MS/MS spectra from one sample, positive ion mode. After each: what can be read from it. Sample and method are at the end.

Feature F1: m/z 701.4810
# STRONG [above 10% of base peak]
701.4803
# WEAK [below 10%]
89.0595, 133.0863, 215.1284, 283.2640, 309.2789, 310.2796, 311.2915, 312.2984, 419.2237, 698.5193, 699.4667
[M+Na]+ of C36H70O11; a weak lead is CCCCCCCCC=CCCCCCCCC(=O)OCCOCCOCCOCCOCCOCCOCCOCCOCCO or something close to it. Estimated probability 0.52. Elutes at 7.4 min.
Fragment ions: 89.0595: C4H9O2+; 133.0863: C6H13O3+; 215.1284: C11H19O4+; 283.2640: C18H35O2+; 309.2789: C20H37O2+; 419.2237: C18H36NaO9+; 701.4803: C36H70NaO11+ (precursor)
Ranked candidates for C36H70O11 [M+Na]+: 52% CCCCCCCCC=CCCCCCCCC(=O)OCCOCCOCCOCCOCCOCCOCCOCCOCCO; 48% not listed

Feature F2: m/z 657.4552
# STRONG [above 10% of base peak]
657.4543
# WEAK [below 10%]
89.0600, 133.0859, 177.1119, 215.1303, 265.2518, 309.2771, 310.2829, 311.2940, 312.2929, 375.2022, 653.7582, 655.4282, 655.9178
[M+Na]+ of C34H66O10; a weak lead is CCCCCCCCC=CCCCCCCCC(=O)OCCOCCOCCOCCOCCOCCOCCOCCO or something close to it. Estimated probability 0.68. Elutes at 7.4 min.
Fragment ions: 265.2518: C18H33O+; 311.2940: C20H39O2+; 375.2022: C18H31O8+; 657.4543: C34H66NaO10+ (precursor)
Ranked candidates for C34H66O10 [M+Na]+: 68% CCCCCCCCC=CCCCCCCCC(=O)OCCOCCOCCOCCOCCOCCOCCOCCO; 32% not listed

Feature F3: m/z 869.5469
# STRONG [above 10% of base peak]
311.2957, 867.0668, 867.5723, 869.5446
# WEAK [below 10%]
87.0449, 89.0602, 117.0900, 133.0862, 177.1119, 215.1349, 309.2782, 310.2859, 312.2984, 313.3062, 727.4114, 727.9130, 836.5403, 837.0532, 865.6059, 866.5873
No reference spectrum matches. No confident formula. Fragments with one fitting formula: 133.0862 C6H13O3+, 89.0602 C4H9O2+. Possible markers: 89.0602 (polyethylene glycol unit). Elutes at 7.5 min.

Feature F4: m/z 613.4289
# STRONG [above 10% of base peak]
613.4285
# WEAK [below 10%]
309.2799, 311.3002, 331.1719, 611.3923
Best ion formula, uncertain: C32H62NaO9+. This scan alone may not settle the call. Elutes at 7.5 min.

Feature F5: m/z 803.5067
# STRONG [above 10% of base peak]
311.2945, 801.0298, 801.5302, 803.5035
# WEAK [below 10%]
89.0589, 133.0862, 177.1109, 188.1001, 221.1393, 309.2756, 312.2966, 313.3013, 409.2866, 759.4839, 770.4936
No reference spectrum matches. No confident formula. Fragments with one fitting formula: 133.0862 C6H13O3+, 89.0589 C4H9O2+. Elutes at 7.5 min.

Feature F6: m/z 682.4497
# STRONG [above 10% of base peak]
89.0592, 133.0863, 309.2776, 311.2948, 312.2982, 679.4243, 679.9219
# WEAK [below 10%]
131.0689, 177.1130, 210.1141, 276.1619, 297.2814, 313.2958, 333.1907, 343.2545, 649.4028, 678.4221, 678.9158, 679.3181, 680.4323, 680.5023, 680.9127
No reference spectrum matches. No confident formula. Fragments with one fitting formula: 133.0863 C6H13O3+, 89.0592 C4H9O2+. Elutes at 7.6 min.

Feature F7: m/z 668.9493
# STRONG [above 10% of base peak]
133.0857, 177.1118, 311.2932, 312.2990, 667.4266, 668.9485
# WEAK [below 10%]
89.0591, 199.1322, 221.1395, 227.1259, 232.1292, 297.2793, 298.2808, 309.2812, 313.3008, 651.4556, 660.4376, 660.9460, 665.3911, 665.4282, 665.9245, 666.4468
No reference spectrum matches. No confident formula. Fragments with one fitting formula: 133.0857 C6H13O3+, 89.0591 C4H9O2+. Possible markers: 133.0857 (polyethylene glycol unit). Elutes at 7.6 min.

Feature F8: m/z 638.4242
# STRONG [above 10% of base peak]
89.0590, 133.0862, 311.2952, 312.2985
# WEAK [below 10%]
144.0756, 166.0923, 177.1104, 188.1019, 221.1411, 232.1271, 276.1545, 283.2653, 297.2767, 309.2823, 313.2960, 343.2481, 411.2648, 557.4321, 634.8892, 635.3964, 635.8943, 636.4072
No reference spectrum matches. No confident formula. Fragments with one fitting formula: 133.0862 C6H13O3+, 89.0590 C4H9O2+. Possible markers: 133.0862 (polyethylene glycol unit). Elutes at 7.6 min.

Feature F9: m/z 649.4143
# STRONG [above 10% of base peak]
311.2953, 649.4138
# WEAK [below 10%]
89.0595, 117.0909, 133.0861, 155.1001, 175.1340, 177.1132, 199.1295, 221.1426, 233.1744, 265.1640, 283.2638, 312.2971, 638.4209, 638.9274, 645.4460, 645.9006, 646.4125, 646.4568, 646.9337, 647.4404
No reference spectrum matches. No confident formula. Fragments with one fitting formula: 133.0861 C6H13O3+, 89.0595 C4H9O2+. Elutes at 7.6 min.

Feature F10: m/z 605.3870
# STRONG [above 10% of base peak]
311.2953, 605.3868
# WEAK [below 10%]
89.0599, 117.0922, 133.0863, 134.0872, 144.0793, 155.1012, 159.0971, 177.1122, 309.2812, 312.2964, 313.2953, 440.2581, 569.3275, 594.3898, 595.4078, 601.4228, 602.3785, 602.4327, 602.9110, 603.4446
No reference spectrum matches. No confident formula. Fragments with one fitting formula: 133.0863 C6H13O3+, 89.0599 C4H9O2+. Elutes at 7.7 min.

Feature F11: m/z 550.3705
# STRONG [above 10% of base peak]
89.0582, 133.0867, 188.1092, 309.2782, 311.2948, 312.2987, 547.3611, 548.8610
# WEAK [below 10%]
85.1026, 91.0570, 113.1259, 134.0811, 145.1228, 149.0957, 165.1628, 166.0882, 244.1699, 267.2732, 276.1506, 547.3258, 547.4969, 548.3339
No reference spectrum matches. No confident formula. Fragments with one fitting formula: 165.1628 C12H21+, 145.1228 C8H17O2+, 134.0811 C5H12NO3+. Elutes at 7.7 min.

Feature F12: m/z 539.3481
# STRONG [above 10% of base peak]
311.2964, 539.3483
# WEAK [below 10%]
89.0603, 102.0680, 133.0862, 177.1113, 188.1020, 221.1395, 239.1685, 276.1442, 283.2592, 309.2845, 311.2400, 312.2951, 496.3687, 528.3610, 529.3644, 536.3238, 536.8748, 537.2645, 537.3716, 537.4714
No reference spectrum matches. No confident formula. Fragments with one fitting formula: 133.0862 C6H13O3+, 89.0603 C4H9O2+. Possible markers: 133.0862 (polyethylene glycol unit). Elutes at 7.7 min.

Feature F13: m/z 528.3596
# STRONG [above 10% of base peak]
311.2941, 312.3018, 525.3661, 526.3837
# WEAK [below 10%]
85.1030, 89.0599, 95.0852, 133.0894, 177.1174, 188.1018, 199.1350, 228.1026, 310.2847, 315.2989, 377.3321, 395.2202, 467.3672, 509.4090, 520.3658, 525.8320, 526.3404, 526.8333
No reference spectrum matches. No confident formula. Fragments with one fitting formula: 95.0852 C7H11+, 89.0599 C4H9O2+. Elutes at 7.7 min.

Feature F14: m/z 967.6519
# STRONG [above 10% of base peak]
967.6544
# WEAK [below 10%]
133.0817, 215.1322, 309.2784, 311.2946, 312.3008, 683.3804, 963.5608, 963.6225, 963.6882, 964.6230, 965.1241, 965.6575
Best ion formula, uncertain: C48H96NaO17+. Another ion of the same compound would help confirm this. Elutes at 7.7 min.

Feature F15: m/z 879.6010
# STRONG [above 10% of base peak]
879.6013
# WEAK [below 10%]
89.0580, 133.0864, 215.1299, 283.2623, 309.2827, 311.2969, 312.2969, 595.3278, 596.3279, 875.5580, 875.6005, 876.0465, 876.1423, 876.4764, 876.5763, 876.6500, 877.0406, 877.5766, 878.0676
Best ion formula, uncertain: C44H88NaO15+. Another ion of the same compound would help confirm this. Elutes at 7.8 min.

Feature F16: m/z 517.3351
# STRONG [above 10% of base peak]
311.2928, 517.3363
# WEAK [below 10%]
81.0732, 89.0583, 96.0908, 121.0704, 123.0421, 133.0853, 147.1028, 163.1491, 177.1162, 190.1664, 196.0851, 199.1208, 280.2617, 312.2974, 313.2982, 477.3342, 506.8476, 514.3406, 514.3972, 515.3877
Best ion formula, uncertain: C27H49O9+. This scan alone may not settle the call. Estimated probability 0.84. Elutes at 7.8 min.
Fragment ions: 133.0853: C6H13O3+; 311.2928: C20H39O2+; 517.3363: C27H49O9+ (precursor)

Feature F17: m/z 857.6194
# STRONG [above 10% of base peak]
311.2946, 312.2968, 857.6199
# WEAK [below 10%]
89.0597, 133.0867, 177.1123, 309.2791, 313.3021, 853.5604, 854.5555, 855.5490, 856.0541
Best ion formula, uncertain: C44H89O15+. Another ion of the same compound would help confirm this. Estimated probability 0.77. Elutes at 7.8 min.
Fragment ions: 89.0597: C4H9O2+; 311.2946: C20H39O2+; 857.6199: C44H89O15+ (precursor)

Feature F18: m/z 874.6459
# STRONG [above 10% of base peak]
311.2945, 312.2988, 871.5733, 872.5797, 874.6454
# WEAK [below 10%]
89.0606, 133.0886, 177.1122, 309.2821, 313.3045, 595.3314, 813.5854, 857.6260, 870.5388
Likely formula C44H88O15 ([M+NH4]+, ion C44H92NO15+). This scan alone may not settle the call. Estimated probability 0.83. Elutes at 7.8 min.
Fragment ions: 311.2945: C20H39O2+; 874.6454: C44H92NO15+ (precursor)
Ranked candidates for C44H88O15 [M+NH4]+: 17% CCCCCCCCCCCCCCCCCC(=O)OCCOCCOCCOCCOCCOCCOCCOCCOCCOCCOCCOCCOCCO (in silico); 83% not listed

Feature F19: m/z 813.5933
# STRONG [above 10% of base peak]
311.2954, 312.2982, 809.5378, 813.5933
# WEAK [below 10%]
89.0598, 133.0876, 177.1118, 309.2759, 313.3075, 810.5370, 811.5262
Best ion formula, uncertain: C42H85O14+. This scan alone may not settle the call. Elutes at 7.8 min.

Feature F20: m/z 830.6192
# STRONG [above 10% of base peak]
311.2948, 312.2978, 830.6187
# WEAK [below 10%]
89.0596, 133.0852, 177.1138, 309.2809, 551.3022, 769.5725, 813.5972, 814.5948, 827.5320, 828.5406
[M+NH4]+ of C42H84O14; a weak lead is CCCCCCCCCCCCCCCCCC(=O)OCCOCCOCCOCCOCCOCCOCCOCCOCCOCCOCCOCCO or something close to it. Estimated probability 0.51. Elutes at 7.8 min.
Fragment ions: 89.0596: C4H9O2+; 133.0852: C6H13O3+; 311.2948: C20H39O2+; 830.6187: C42H88NO14+ (precursor)
Ranked candidates for C42H84O14 [M+NH4]+: 51% CCCCCCCCCCCCCCCCCC(=O)OCCOCCOCCOCCOCCOCCOCCOCCOCCOCCOCCOCCO; 5% CCCCCCCCC(CCCCCCCC)C(=O)OCCOCCOCCOCCOCCOCCOCCOCCOCCOCCOCCOCCO; 44% not listed

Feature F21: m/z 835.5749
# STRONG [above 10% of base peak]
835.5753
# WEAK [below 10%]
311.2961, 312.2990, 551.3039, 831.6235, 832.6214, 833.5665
Best ion formula, uncertain: C42H84NaO14+. Another ion of the same compound would help confirm this. Elutes at 7.8 min.

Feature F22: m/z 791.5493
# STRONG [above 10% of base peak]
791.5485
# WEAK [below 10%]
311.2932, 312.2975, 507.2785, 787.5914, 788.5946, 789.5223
Best ion formula, uncertain: C40H80NaO13+. Another ion of the same compound would help confirm this. Elutes at 7.8 min.
